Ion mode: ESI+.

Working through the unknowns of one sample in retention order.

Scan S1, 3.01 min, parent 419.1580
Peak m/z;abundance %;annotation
70.065;5;C4H8N+
84.081;4;C5H10N+
86.097;3;
87.044;4;
89.060;11;
95.049;4;
99.044;5;C5H7O2+
109.065;4;
126.091;4;
133.086;4;
135.117;4;C10H15+
168.102;4;C9H14NO2+
180.102;5;C10H14NO2+
211.170;5;
212.069;8;C11H11NNaO2+
234.149;8;C14H20NO2+
257.090;100;C12H14N2NaO3+
258.093;12;
419.158;82;precursor
What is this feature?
Likely Benazeprilat, O=C(O)CN1C(=O)C(NC(CCc2ccccc2)C(=O)O)CCc2ccccc21 or a close isomer (C22H24N2O5, [M+Na]+). (p = 0.82).
Candidates for C22H24N2O5 [M+Na]+, with the chance of each: 0.82 Benazeprilat, O=C(O)CN1C(=O)C(NC(CCc2ccccc2)C(=O)O)CCc2ccccc21; 0.18 something else

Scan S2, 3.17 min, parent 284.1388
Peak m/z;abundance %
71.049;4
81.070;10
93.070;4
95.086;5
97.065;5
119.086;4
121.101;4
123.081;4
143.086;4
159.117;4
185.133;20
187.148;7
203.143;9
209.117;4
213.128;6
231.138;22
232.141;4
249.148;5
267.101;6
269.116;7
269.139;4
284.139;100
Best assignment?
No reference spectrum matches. No confident formula. By mass alone: 159.117 C12H15+, 143.086 C11H11+, 123.081 C8H11O+, 121.101 C9H13+, 119.086 C9H11+, 97.065 C6H9O+, 95.086 C7H11+, 93.070 C7H9+, 81.070 C6H9+, 71.049 C4H7O+.

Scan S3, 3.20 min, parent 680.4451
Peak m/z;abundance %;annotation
73.029;4;
73.065;33;C4H9O+
87.044;16;C4H7O2+
89.060;100;C4H9O2+
90.063;7;
117.091;36;C6H13O2+
118.095;4;
131.071;5;C6H11O3+
133.086;43;C6H13O3+
134.089;4;
161.117;7;C8H17O3+
177.113;10;C8H17O4+
180.102;4;
239.149;5;C10H23O6+
283.175;3;
Identity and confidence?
Tentatively CCOCCOCCOCCOCCOCCOCCOCCOCCOCCOCCOCCOCCOCCOCCO (C30H62O15, [M+NH4]+). (p = 0.66).
Candidates for C30H62O15 [M+NH4]+, with the chance of each: 0.66 CCOCCOCCOCCOCCOCCOCCOCCOCCOCCOCCOCCOCCOCCOCCO; 0.34 something else

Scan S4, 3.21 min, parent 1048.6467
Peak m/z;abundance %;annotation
59.027;3;
87.044;28;C4H7O2+
89.060;100;C4H9O2+
109.900;3;
133.086;40;C6H13O3+
170.210;4;
177.113;6;C8H17O4+
207.050;4;C7H11O7+
253.200;4;
373.370;5;
507.255;5;
622.850;5;
1002.574;6;
What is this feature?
Tentatively OCCOCCOCCOCCOCCOCCOCCOCCOCCOCCOCCOCCOCCOCCOCCOCCOCCOCCOCCOCCOCCOCCOCCO (C46H94O24, [M+NH4]+). (p = 0.65).
Candidates for C46H94O24 [M+NH4]+, with the chance of each: 0.65 OCCOCCOCCOCCOCCOCCOCCOCCOCCOCCOCCOCCOCCOCCOCCOCCOCCOCCOCCOCCOCCOCCOCCO; 0.35 something else

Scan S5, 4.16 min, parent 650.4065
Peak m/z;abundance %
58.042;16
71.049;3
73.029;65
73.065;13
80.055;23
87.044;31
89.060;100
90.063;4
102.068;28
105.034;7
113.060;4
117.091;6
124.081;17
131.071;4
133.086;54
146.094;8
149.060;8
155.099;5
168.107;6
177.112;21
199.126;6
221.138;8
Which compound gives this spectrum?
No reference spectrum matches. No confident formula. By mass alone: 133.086 C6H13O3+, 117.091 C6H13O2+, 89.060 C4H9O2+, 87.044 C4H7O2+, 73.065 C4H9O+, 73.029 C3H5O2+. Commonly read as 133.086 (polyethylene glycol unit), 89.060 (polyethylene glycol unit), though other structures fit.

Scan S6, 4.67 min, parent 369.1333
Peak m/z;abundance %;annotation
136.052;3;
137.060;6;C8H9O2+
145.029;33;C9H5O2+
151.039;5;C8H7O3+
151.075;12;C9H11O2+
161.060;23;C10H9O2+
175.076;12;C11H11O2+
177.055;100;C10H9O3+ feruloyl acylium
178.058;10;
219.065;5;C12H11O4+
225.091;4;
245.081;5;C14H13O4+
253.086;13;C16H13O3+
285.112;30;C17H17O4+ loss of C4H4O2
286.115;6;
369.133;3;precursor
What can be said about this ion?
Likely curcumin, COc1cc(C=CC(=O)CC(=O)C=Cc2ccc(O)c(OC)c2)ccc1O (C21H20O6, [M+H]+). (p = 0.87).
Candidates for C21H20O6 [M+H]+, with the chance of each: 0.87 curcumin, COc1cc(C=CC(=O)CC(=O)C=Cc2ccc(O)c(OC)c2)ccc1O; 0.13 something else

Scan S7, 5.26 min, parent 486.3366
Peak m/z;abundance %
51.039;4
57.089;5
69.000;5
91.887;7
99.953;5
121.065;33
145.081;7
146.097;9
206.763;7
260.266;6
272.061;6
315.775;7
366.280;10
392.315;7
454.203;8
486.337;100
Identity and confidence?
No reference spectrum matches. No confident formula. By mass alone: 146.097 C10H12N+, 121.065 C8H9O+.

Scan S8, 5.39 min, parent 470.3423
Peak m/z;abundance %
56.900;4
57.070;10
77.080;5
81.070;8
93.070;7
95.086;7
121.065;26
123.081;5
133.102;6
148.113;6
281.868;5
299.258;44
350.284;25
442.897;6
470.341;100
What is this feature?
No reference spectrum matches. No confident formula. By mass alone: 148.113 C10H14N+, 133.102 C10H13+, 123.081 C8H11O+, 121.065 C8H9O+, 95.086 C7H11+, 93.070 C7H9+, 81.070 C6H9+, 57.070 C4H9+.

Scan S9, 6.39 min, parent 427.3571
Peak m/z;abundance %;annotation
55.055;4;C4H7+
57.070;4;C4H9+
69.070;11;C5H9+
71.086;4;
81.070;4;C6H9+
83.086;10;C6H11+
97.101;7;C7H13+
109.101;5;C8H13+
111.117;6;C8H15+
149.096;36;C10H13O+
165.091;100;C10H13O2+
166.095;11;
177.091;6;C11H13O2+
189.091;9;C12H13O2+
191.107;5;C12H15O2+
203.107;33;C13H15O2+
204.110;4;
205.123;7;C13H17O2+
217.122;3;
386.181;4;
427.357;16;precursor
Identity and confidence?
Likely formula C29H46O2 ([M+H]+, ion C29H47O2+). (p = 0.81).
Candidates for C29H46O2 [M+H]+, with the chance of each: 0.49 CC(C)=CCCC(C)=CCCC(C)CCCC1(C)CCc2c(C)c(O)c(C)c(C)c2O1; 0.51 something else

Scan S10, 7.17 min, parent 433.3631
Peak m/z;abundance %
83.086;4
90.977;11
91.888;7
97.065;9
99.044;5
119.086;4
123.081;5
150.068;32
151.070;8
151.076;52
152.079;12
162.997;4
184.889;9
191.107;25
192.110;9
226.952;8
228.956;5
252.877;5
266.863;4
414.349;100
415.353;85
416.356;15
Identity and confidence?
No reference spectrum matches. No confident formula. Mass differences fit H2O to 415.353. By mass alone: 151.076 C9H11O2+, 123.081 C8H11O+, 97.065 C6H9O+.

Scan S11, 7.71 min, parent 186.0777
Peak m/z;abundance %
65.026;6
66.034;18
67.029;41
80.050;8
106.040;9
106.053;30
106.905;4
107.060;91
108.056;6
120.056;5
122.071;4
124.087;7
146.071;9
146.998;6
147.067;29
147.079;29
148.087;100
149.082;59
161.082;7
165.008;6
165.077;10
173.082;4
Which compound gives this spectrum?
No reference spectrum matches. No confident formula. By mass alone: 124.087 C6H10N3+, 108.056 C5H6N3+, 107.060 C6H7N2+, 106.040 C5H4N3+, 80.050 C5H6N+, 67.029 C3H3N2+, 66.034 C4H4N+.

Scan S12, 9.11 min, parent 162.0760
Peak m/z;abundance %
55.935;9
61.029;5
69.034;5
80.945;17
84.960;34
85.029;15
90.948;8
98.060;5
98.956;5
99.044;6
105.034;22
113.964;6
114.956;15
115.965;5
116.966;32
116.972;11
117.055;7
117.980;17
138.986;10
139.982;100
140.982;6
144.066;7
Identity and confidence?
Best ion formula, uncertain: C6H12NO4+. Much of the strong signal is not assigned to this ion.
